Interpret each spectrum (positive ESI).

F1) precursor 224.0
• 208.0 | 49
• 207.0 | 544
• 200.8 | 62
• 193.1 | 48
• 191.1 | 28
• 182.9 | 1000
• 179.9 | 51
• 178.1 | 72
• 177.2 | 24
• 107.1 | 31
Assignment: Reads as inorganic or metal-containing ion. (p = 0.65) The spectrum may be mixed. RT 350 s. Energy setting: 35.

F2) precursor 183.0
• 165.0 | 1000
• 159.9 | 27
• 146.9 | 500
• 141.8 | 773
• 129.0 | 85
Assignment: Reads as inorganic or metal-containing ion. (p = 0.65) The spectrum may be mixed. RT 376 s. Energy setting: 35.

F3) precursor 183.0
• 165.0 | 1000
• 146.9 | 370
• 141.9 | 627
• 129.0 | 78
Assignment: Reads as inorganic or metal-containing ion. (p = 0.65). RT 356 s. Energy setting: 35.

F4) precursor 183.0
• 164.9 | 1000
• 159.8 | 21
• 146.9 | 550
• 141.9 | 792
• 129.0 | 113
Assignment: Reads as inorganic or metal-containing ion. (p = 0.65). RT 351 s. Energy setting: 35.

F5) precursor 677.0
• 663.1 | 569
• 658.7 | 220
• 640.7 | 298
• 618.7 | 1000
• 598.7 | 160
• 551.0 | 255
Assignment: Reads as inorganic or metal-containing ion. (p = 0.65). RT 406 s. Energy setting: 35.

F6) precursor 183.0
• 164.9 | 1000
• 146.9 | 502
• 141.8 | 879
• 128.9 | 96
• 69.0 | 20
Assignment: Reads as inorganic or metal-containing ion. (p = 0.65). RT 403 s. Energy setting: 35.

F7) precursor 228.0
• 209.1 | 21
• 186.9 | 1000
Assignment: Reads as inorganic or metal-containing ion. (p = 0.65). RT 362 s. Energy setting: 35.

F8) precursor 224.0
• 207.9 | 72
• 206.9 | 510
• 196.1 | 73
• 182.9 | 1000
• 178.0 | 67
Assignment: Reads as inorganic or metal-containing ion. (p = 0.65). RT 380 s. Energy setting: 35.

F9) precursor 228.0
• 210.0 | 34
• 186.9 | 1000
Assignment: Reads as inorganic or metal-containing ion. (p = 0.65). RT 389 s. Energy setting: 35.

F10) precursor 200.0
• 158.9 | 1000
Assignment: Reads as inorganic or metal-containing ion. (p = 0.65). RT 337 s. Energy setting: 35.

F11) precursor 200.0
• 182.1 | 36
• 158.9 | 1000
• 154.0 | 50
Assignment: Reads as inorganic or metal-containing ion. (p = 0.65). RT 387 s. Energy setting: 35.

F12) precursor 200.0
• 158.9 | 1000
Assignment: Reads as inorganic or metal-containing ion. (p = 0.65). RT 385 s. Energy setting: 35.

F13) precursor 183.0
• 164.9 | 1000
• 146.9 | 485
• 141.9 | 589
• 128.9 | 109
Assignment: Reads as inorganic or metal-containing ion. (p = 0.65). RT 378 s. Energy setting: 35.

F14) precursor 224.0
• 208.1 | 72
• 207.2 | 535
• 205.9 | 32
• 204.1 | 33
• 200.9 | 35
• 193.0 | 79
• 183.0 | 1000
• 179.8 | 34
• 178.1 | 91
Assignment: Reads as inorganic or metal-containing ion. This scan alone may not settle the call. (p = 0.78). RT 403 s. Energy setting: 35.

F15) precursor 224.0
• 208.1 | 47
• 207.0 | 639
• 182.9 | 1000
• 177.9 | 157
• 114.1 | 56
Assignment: Reads as inorganic or metal-containing ion. This scan alone may not settle the call. (p = 0.78). RT 353 s. Energy setting: 35.

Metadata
Listed for the study as a whole: food metagenome, blank sample
Acquired on: LTQ-FT (Thermo Fisher Scientific)
This injection: organism: food metagenome; food: Pork sausage Vienna
Data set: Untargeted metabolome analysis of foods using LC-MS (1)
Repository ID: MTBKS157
